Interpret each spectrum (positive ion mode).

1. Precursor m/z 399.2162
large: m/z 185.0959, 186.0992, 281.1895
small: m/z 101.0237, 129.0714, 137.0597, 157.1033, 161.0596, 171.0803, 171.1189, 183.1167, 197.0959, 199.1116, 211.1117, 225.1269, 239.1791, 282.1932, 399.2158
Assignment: Likely formula C24H30O5 ([M+H]+, ion C24H31O5+). (p = 0.73). Observed at 4.3 min.
Assigned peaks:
- 185.0959 C13H13O+
- 199.1116 C14H15O+
- 281.1895 C20H25O+
- 399.2158 C24H31O5+ (precursor)
Ranked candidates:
- C=C(C)c1ccc2c(c1)C(=O)CC1C(C)(COC(=O)CCC(=O)O)CCCC21C as [M+H]+ (in silico) 11%
- Abiesadine r, CC(C)(O)c1ccc2c(c1)C(=O)CC1C(C)(COC(=O)CCC(=O)O)CCCC21C as [M+H-H2O]+ 10%
- CC(=O)c1ccc2c(c1)C=CC1C(C)(CCOC(=O)CCC(=O)O)CCCC21C as [M+H]+ (in silico) 3%
- not listed 76%

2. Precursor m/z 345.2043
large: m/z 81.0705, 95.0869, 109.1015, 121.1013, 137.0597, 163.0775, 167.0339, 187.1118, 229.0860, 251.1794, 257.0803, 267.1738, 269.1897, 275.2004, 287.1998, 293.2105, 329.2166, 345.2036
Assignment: By mass alone: 121.1013 C9H13+, 109.1015 C8H13+, 81.0705 C6H9+. No confident formula. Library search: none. Observed at 4.6 min.

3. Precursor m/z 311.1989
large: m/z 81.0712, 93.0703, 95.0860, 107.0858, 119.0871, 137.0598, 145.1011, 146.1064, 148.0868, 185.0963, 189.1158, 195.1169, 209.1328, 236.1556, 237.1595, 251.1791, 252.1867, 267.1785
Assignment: Neutral losses: C2H4O2 to 251.1791. By mass alone: 148.0868 C8H10N3+, 145.1011 C11H13+, 107.0858 C8H11+, 95.0860 C7H11+, 93.0703 C7H9+. Candidate ion formulas, none certain: C21H27O2+ (69% of fragment height). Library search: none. Observed at 4.4 min.

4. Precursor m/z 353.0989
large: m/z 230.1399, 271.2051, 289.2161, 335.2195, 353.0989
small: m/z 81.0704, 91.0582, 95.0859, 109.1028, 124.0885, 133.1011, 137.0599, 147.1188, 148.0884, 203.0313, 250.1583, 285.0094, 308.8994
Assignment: Tentative composition C18H18NaO6+. Observed at 4.1 min.

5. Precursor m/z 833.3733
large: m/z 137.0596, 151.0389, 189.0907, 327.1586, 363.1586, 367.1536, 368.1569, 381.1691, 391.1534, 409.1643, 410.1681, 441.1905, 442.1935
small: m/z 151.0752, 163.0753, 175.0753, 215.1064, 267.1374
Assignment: Tentative composition C46H57O14+. (p = 0.57). Observed at 4.3 min.
Assigned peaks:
- 137.0596 C8H9O2+
- 151.0389 C8H7O3+
- 151.0752 C9H11O2+
- 163.0753 C10H11O2+
- 175.0753 C11H11O2+
- 189.0907 C12H13O2+
- 215.1064 C14H15O2+
- 267.1374 C18H19O2+
- 327.1586 C20H23O4+
- 363.1586 C23H23O4+
- 367.1536 C22H23O5+
- 381.1691 C23H25O5+
- 391.1534 C24H23O5+
- 409.1643 C24H25O6+
- 441.1905 C25H29O7+

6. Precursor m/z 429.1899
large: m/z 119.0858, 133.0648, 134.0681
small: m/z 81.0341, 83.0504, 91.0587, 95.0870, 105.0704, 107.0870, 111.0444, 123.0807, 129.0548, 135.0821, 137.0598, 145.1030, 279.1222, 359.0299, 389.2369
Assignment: Tentative composition C24H29O7+. (p = 0.88). Observed at 4.4 min.
Assigned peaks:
- 81.0341 C5H5O+
- 105.0704 C8H9+
- 119.0858 C9H11+
- 133.0648 C9H9O+

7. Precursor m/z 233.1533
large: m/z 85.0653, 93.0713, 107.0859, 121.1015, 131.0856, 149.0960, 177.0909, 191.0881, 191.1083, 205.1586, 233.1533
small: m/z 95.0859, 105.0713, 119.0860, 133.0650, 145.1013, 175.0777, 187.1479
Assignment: Composition C15H21O2+; not identified further. (p = 1.00). Observed at 4.5 min.
Assigned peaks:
- 85.0653 C5H9O+
- 95.0859 C7H11+
- 107.0859 C8H11+
- 119.0860 C9H11+
- 121.1015 C9H13+
- 131.0856 C10H11+
- 133.0650 C9H9O+
- 145.1013 C11H13+ (C4H8O2 lost)
- 149.0960 C10H13O+ (C5H8O lost)
- 177.0909 C11H13O2+ (C4H8 lost)
- 187.1479 C14H19+ (CH2O2 lost)
- 205.1586 C14H21O+ (CO lost)
- 233.1533 C15H21O2+ (precursor)
Ranked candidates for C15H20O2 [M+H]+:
- Alloalantolactone, C=C1C(=O)OC2CC3(C)CCCC(C)=C3CC12 14%
- not listed 86%

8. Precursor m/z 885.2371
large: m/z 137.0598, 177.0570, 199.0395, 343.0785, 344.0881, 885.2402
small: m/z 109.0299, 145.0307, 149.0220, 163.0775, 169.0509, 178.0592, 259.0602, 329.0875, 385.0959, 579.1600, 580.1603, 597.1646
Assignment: Tentatively COc1cc(C=CC(=O)OCC2OC(COC(C)=O)(OC3OC(COC(C)=O)C(O)C(OC(C)=O)C3OC(C)=O)C(OC(=O)C=Cc3ccc(O)c(OC)c3)C2O)ccc1O or a related isomer (C40H46O21, [M+Na]+). Likely class: Carboxylic acids and derivatives. (p = 0.53). Observed at 4.2 min.
Assigned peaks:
- 137.0598 C8H9O2+
- 199.0395 C12H7O3+
- 329.0875 C14H17O9+
- 343.0785 C16H16NaO7+
- 385.0959 C11H22NaO13+
- 885.2402 C40H46NaO21+ (precursor)
Ranked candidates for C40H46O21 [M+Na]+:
- COc1cc(C=CC(=O)OCC2OC(COC(C)=O)(OC3OC(COC(C)=O)C(OC(C)=O)C(O)C3OC(C)=O)C(OC(=O)C=Cc3ccc(O)c(OC)c3)C2O)ccc1O 30%
- COc1cc(C=CC(=O)OCC2OC(COC(C)=O)(OC3OC(COC(C)=O)C(O)C(OC(C)=O)C3OC(C)=O)C(OC(=O)C=Cc3ccc(O)c(OC)c3)C2O)ccc1O 19%
- COc1cc(C=CC(=O)OCC2OC(COC(C)=O)(OC3OC(COC(C)=O)C(OC(C)=O)C(OC(C)=O)C3O)C(OC(=O)C=Cc3ccc(O)c(OC)c3)C2O)ccc1O 12%
- COc1cc(C=CC(=O)OCC2OC(CO)(OC3OC(COC(C)=O)C(OC(C)=O)C(OC(C)=O)C3OC(C)=O)C(OC(=O)C=Cc3ccc(O)c(OC)c3)C2O)ccc1O 6%
- not listed 33%

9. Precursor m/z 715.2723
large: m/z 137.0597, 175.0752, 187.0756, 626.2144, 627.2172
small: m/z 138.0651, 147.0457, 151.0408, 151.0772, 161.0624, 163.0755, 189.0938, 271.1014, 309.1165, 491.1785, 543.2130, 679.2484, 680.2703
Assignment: Likely formula C40H42O12 ([M+H]+, ion C40H43O12+). This scan alone may not settle the call. (p = 0.76). Observed at 4.3 min.
Assigned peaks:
- 137.0597 C8H9O2+
- 163.0755 C10H11O2+
- 175.0752 C11H11O2+
- 187.0756 C12H11O2+
- 626.2144 C36H34O10+•
Ranked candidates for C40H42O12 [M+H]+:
- COc1cc(C2OCC3C(c4cc(OC)c(O)c(-c5cc(C6OCC7C(c8ccc(O)c(OC)c8)OCC67)cc(OC)c5O)c4)OCC23)ccc1O 35%
- not listed 65%

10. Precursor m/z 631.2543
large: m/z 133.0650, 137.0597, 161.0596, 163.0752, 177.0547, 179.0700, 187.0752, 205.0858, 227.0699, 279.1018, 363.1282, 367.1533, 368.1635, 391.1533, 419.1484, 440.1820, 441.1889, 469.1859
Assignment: Candidate ion formulas, none certain: C36H39O10+ (95% of fragment height). If right, neutral C36H38O10, [M+H]+. If C36H39O10+: assigned ions: 469.1859 C26H29O8+, 419.1484 C25H23O6+, 391.1533 C24H23O5+, 367.1533 C22H23O5+, 363.1282 C15H23O10+, 279.1018 C18H15O3+, 227.0699 C14H11O3+, 205.0858 C12H13O3+, 187.0752 C12H11O2+, 179.0700 C10H11O3+, 177.0547 C10H9O3+, 163.0752 C10H11O2+, 161.0596 C10H9O2+, 137.0597 C8H9O2+, 133.0650 C9H9O+. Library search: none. Observed at 4.4 min.

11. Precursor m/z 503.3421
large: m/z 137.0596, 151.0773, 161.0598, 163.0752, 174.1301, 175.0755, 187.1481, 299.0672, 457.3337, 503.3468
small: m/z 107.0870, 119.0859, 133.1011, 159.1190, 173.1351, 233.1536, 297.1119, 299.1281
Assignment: By mass alone: 133.1011 C10H13+, 119.0859 C9H11+. No confident formula. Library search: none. Observed at 4.2 min.

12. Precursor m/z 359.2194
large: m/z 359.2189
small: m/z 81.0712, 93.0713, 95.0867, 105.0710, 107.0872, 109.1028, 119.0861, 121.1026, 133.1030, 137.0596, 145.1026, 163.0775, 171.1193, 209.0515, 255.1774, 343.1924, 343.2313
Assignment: Likely formula C20H32O4 ([M+Na]+, ion C20H32NaO4+). Observed at 4.6 min.

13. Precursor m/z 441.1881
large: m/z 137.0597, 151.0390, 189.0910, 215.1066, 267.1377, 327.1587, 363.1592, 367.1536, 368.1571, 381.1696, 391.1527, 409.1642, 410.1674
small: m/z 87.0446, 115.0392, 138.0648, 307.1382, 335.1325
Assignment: Neutral losses: CH4O to 409.1642. By mass alone: 115.0392 C5H7O3+, 87.0446 C4H7O2+. No confident formula. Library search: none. Observed at 4.3 min.

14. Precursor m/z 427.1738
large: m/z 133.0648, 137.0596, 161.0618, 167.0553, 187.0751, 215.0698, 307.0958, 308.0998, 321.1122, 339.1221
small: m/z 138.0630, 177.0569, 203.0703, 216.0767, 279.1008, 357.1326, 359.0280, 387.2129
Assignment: Tentative composition C24H27O7+. (p = 0.59). Observed at 4.1 min.
Assigned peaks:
- 133.0648 C9H9O+
- 137.0596 C8H9O2+
- 167.0553 C5H11O6+
- 187.0751 C12H11O2+
- 203.0703 C12H11O3+
- 215.0698 C13H11O3+
- 279.1008 C18H15O3+
- 307.0958 C19H15O4+
- 321.1122 C20H17O4+
- 339.1221 C20H19O5+ (C4H8O2 lost)
- 357.1326 C20H21O6+ (C4H6O lost)

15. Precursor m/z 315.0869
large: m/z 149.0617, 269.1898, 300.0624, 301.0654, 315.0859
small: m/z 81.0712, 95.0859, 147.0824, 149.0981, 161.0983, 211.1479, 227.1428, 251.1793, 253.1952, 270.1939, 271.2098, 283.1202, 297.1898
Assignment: By mass alone: 95.0859 C7H11+. No confident formula. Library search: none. Observed at 4.3 min.

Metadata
Species named by the depositors: Homo sapiens
Instrument: Q Exactive
Preparation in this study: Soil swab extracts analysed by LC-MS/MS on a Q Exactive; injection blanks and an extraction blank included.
Treatment: corpse decomposition
Health: pre rupture
Material: soil beneath corpse left hip
Time: 2 days since placement
Setting: pine forest
Project: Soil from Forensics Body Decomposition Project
Tags: Corpse, Swab, Decomposition
MassIVE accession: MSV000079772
